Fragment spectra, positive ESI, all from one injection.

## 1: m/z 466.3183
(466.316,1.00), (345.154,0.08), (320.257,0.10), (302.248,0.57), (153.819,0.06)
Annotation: Best ion formula, uncertain: C26H44NO6+. This scan alone may not settle the call. tR 4.4 min.
Possible structures for C26H43NO6 [M+H]+ (probability): glycocholic acid, CC(CCC(=O)NCC(=O)O)C1CCC2C3C(O)CC4CC(O)CCC4(C)C3CC(O)C12C (6%) | CC(CCC(=O)NCC(=O)O)C1CCC2C3CC(O)C4C(O)CCCC4(C)C3CC(O)C12C (6%) | CC(CCC=O)C1CCC2C3C(O)CC4CC(O)(NCC(=O)O)CCC4(C)C3CC(O)C12C (5%) | CC(CCC(=O)NCC(=O)O)C1CCC2C3(O)CCC4CC(O)CCC4(C)C3CC(O)C12C (5%) | CC(CCC(=O)O)C1CCC2C3C(O)CC4CC(OC(=O)CN)CCC4(C)C3CC(O)C12C (4%) | something else (74%)
Assigned peaks: 466.316 = precursor | 320.257 = C20H34NO2+ | 302.248 = C20H32NO+

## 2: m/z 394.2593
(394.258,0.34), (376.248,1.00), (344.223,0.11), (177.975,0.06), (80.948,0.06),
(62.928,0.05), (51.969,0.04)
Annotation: Best ion formula, uncertain: C22H36NO5+. This scan alone may not settle the call. tR 4.4 min.
Possible structures for C22H35NO5 [M+H]+ (probability): CC[N+]1([O-])CC2(C)CCC(O)C34C2CC(C31)C12CCC(CC14)C(O)(CO)C2O (7%) | CCN1CC2(C)CCC(O)C34C1C(C(O)C23)C12CC(CCC14)C(O)(CO)C2O (4%) | Paniculamine, CC[N+]1([O-])CC2(C)CC(O)CC34C2CC(C31)C12CCC(CC14)C(O)(CO)C2O (4%) | something else (85%)
Assigned peaks: 394.258 = precursor | 376.248 = C22H34NO4+ (H2O lost) | 344.223 = C21H30NO3+ (CH6O2 lost)

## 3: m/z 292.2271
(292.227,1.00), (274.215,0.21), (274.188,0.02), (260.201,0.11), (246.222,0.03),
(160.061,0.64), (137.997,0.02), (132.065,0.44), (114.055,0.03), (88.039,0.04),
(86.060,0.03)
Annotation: Best ion formula, uncertain: C18H30NO2+. tR 4.5 min.

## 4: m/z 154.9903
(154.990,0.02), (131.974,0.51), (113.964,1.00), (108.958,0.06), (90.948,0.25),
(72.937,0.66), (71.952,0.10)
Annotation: Reads as inorganic or metal-containing ion. tR 4.6 min.

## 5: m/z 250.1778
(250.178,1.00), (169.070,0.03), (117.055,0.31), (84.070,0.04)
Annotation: Ion C13H25NNaO2+, likely [M+Na]+ of C13H25NO2; structure open. Another ion of the same compound would help confirm this. tR 4.6 min.

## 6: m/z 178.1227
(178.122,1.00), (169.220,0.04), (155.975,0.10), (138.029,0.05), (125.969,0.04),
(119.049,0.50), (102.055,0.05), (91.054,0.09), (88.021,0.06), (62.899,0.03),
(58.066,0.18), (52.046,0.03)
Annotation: Ion formula C11H16NO+; adduct and structure open. This scan alone may not settle the call. tR 4.6 min.
Possible structures for C11H16NO [M]+ (probability): trimethyl(phenacyl)azanium, C[N+](C)(C)CC(=O)c1ccccc1 (20%) | (3-formylphenyl)methyl-trimethylazanium, C[N+](C)(C)Cc1cccc(C=O)c1 (16%) | (2-formylphenyl)methyl-trimethylazanium, C[N+](C)(C)Cc1ccccc1C=O (15%) | (4-formylphenyl)methyl-trimethylazanium, C[N+](C)(C)Cc1ccc(C=O)cc1 (3%) | something else (46%)
Assigned peaks: 178.122 = precursor | 119.049 = C8H7O+ (C3H9N lost) | 91.054 = C7H7+ (C4H9NO lost) | 58.066 = C3H8N+

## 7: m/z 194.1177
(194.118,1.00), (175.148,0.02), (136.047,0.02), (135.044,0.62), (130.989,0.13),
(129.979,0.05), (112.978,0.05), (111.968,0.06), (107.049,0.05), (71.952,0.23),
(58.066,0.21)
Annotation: Ion C11H16NO2+, likely [M]+ of C11H16NO2; structure open. tR 4.6 min.
Possible structures for C11H16NO2 [M]+ (probability): (4-carboxyphenyl)methyl-trimethylazanium, C[N+](C)(C)Cc1ccc(C(=O)O)cc1 (48%) | (3-carboxyphenyl)methyl-trimethylazanium, C[N+](C)(C)Cc1cccc(C(=O)O)c1 (3%) | something else (49%)
Assigned peaks: 194.118 = precursor | 135.044 = C8H7O2+ (C3H9N lost) | 107.049 = C7H7O+ (C4H9NO lost) | 58.066 = C3H8N+

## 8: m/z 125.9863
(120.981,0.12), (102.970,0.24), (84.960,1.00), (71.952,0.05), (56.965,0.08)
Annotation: Reads as calcium adduct ion (CaC3H4NO2+). tR 4.7 min.

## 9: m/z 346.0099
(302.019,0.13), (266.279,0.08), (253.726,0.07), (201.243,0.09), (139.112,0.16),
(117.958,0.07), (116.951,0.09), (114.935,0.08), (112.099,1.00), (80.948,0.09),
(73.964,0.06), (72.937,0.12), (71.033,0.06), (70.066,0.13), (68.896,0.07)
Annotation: Precursor loses CO2 to 302.019. Low-mass fragments fit 139.112 C9H15O+, 70.066 C4H8N+. tR 4.7 min.

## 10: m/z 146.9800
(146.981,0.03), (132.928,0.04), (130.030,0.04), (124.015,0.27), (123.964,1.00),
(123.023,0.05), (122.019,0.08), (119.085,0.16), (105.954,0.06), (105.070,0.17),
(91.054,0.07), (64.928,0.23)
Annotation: Reads as inorganic or metal-containing ion. This scan alone may not settle the call. tR 4.7 min.

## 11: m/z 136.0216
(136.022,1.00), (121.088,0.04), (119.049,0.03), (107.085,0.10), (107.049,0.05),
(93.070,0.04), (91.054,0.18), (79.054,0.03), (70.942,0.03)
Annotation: Best ion formula, uncertain: C7H6NS+. This scan alone may not settle the call. tR 4.7 min.

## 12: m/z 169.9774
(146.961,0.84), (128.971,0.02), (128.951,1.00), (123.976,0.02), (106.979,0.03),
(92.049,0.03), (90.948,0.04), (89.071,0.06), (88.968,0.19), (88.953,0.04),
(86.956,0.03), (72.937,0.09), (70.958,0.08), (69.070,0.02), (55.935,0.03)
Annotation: Reads as inorganic or metal-containing ion. tR 4.7 min.

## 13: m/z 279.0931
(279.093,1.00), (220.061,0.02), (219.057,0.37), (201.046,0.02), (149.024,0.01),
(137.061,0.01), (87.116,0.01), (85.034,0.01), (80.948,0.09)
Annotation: Best ion formula, uncertain: C18H16OP+. tR 4.7 min.

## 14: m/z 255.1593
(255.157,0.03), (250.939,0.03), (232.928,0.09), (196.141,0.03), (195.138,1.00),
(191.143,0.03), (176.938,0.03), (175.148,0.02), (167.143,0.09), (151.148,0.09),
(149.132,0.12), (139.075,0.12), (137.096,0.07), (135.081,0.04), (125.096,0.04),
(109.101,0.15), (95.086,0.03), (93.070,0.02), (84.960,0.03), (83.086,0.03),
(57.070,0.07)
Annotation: Ion C14H23O4+, likely [M+H]+ of C14H22O4; structure open. tR 4.8 min.
Assigned peaks: 255.157 = precursor | 195.138 = C12H19O2+ (C2H4O2 lost) | 167.143 = C11H19O+ (C3H4O3 lost) | 151.148 = C11H19+ | 149.132 = C11H17+ | 139.075 = C8H11O2+ | 137.096 = C9H13O+ | 125.096 = C8H13O+ | 109.101 = C8H13+ | 57.070 = C4H9+

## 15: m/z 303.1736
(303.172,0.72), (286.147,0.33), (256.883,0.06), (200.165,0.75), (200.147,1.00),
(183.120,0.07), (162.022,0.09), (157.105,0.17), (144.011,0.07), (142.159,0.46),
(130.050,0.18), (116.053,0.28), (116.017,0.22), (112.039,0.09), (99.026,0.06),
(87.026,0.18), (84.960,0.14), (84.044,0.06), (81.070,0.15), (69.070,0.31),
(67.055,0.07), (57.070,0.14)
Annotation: Likely 2-[(2-octyl-1,3-thiazolidine-4-carbonyl)amino]acetic acid, CCCCCCCCC1NC(C(=O)NCC(=O)O)CS1 or a close isomer (C14H26N2O3S, [M+H]+). Class: Carboxylic acids and derivatives. tR 4.8 min.
Possible structures for C14H26N2O3S [M+H]+ (probability): 2-[(2-octyl-1,3-thiazolidine-4-carbonyl)amino]acetic acid, CCCCCCCCC1NC(C(=O)NCC(=O)O)CS1 (72%) | something else (28%)
Assigned peaks: 303.172 = precursor | 286.147 = C14H24NO3S+ (NH3 lost) | 200.165 = C11H22NO2+ | 200.147 = C11H22NS+ | 183.120 = C11H19S+ | 162.022 = C5H8NO3S+ | 157.105 = C9H17S+ | 144.011 = C5H6NO2S+ | 142.159 = C9H20N+ | 130.050 = C5H8NO3+ | 116.053 = C5H10NS+ | 116.017 = C4H6NOS+ | 112.039 = C5H6NO2+ | 99.026 = C5H7S+ | 87.026 = C4H7S+ | 84.044 = C4H6NO+ | 81.070 = C6H9+ | 69.070 = C5H9+ | 67.055 = C5H7+ | 57.070 = C4H9+

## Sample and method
Sample origin: Homo sapiens
Mass spectrometer: Q Exactive
Run details: extract: methanol-water (4:1); time: Visit2; method: C18 positive mode Q Exactive; sampling clock time: 5:20; clinical group: sleep deprivation; material: blood plasma
Project: ONR Primary - Human-Plasma
